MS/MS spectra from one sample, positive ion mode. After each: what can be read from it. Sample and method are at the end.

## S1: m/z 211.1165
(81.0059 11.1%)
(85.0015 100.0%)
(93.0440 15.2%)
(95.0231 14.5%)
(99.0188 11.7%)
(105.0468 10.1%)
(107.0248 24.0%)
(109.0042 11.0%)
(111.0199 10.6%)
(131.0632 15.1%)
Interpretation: Fragments with one fitting formula: 93.0440 C5H5N2+. RT 194 s.

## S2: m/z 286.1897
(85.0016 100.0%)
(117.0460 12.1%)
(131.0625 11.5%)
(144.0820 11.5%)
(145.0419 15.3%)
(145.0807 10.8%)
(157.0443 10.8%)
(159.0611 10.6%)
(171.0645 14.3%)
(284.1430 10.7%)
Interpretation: Not annotated. RT 197 s.

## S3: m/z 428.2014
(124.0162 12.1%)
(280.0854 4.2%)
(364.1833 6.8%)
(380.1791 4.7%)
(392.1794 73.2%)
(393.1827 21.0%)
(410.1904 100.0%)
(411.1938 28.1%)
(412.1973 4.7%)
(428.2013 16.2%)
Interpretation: Neutral losses: H2O to 410.1904, 2 H2O to 392.1794. RT 203 s.

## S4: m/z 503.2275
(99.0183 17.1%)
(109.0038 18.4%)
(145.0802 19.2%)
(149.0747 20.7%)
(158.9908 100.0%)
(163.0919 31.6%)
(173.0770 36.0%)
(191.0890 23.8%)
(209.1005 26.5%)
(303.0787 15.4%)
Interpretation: Fragments with one fitting formula: 99.0183 C3H3N2O2+. RT 212 s.

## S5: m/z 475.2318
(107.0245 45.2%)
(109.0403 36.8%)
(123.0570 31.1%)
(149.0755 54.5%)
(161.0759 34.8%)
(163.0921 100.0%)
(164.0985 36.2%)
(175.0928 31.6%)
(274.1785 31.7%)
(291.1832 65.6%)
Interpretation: No confident match or formula. RT 222 s.

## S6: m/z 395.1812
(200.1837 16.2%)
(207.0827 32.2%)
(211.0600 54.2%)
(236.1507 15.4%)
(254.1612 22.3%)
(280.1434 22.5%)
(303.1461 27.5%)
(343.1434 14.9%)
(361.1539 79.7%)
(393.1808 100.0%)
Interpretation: Neutral losses: C2H8NO4P to 254.1612. RT 227 s.

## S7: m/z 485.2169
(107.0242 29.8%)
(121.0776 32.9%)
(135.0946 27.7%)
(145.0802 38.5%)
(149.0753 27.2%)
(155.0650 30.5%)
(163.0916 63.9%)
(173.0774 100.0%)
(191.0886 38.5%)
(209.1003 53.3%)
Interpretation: Not annotated. RT 232 s.

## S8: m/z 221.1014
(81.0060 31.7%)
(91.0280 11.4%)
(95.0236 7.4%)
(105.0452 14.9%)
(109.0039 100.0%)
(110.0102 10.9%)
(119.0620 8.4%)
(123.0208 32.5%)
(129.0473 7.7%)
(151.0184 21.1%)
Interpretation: Fragments with one fitting formula: 95.0236 C4H3N2O+. RT 232 s.

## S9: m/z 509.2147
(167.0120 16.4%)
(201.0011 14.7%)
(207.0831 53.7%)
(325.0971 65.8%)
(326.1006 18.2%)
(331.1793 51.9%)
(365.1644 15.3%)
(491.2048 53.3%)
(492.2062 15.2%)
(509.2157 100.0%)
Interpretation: Neutral losses: H2O to 491.2048. RT 241 s.

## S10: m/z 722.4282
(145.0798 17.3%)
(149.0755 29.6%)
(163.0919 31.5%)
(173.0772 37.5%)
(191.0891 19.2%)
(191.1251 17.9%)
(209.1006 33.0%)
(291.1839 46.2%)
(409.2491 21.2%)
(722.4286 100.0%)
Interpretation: No confident match or formula. RT 257 s.

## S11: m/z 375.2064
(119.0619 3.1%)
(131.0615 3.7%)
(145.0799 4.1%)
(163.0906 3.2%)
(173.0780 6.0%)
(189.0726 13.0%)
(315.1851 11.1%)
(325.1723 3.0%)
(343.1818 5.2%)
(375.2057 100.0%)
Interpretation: Neutral losses: C2H4O2 to 315.1851. RT 263 s.

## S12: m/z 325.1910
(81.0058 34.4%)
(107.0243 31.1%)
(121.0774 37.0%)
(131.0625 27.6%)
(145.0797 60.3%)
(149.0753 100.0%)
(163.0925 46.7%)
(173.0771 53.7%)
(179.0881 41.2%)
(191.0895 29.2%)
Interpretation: No annotation. RT 365 s.

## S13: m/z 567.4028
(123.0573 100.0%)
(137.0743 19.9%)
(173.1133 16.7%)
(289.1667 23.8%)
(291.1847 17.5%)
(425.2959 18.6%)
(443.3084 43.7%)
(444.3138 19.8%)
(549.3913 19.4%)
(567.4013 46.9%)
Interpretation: Neutral losses: H2O to 549.3913. RT 378 s.

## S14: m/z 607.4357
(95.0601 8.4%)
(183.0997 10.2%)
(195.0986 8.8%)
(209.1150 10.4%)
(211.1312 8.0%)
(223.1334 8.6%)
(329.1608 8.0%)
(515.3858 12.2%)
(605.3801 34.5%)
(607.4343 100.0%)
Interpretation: Fragments with one fitting formula: 95.0601 C5H7N2+. RT 394 s.

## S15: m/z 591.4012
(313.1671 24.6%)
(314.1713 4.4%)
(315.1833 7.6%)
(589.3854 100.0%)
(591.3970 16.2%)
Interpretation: Ranked ion formulas (unconfirmed): C33H55N2O7+ (score 0.27, explains 100%). RT 395 s.

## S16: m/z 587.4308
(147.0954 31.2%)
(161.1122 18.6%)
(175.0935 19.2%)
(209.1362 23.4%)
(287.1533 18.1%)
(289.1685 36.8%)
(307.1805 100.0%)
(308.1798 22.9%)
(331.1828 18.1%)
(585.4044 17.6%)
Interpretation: Unassigned. RT 399 s.

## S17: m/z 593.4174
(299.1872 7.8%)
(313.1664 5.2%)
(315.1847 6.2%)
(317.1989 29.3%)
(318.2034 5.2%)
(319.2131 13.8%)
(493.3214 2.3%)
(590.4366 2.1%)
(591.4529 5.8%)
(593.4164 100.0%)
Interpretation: Ranked ion formulas (unconfirmed): C33H57N2O7+ (score 0.26, explains 83%). RT 412 s.

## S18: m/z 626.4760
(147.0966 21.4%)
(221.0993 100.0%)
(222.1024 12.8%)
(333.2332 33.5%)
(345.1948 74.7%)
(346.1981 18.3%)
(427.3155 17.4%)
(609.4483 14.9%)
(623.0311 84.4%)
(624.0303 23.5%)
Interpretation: Neutral losses: NH3 to 609.4483. RT 429 s.

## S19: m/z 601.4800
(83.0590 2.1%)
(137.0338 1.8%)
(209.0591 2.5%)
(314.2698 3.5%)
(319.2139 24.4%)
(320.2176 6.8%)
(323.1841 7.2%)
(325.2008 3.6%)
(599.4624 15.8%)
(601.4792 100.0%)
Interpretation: Ranked ion formulas (unconfirmed): C33H65N2O7+ (score 0.37, explains 82%). RT 466 s.

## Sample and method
Organism or sample type: Cantharellus subalbidus
Acquired on: impact HD
Sample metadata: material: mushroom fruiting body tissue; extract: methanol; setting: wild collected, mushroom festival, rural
Data set: Mount Pisgah Mushrooms 2019 Samples
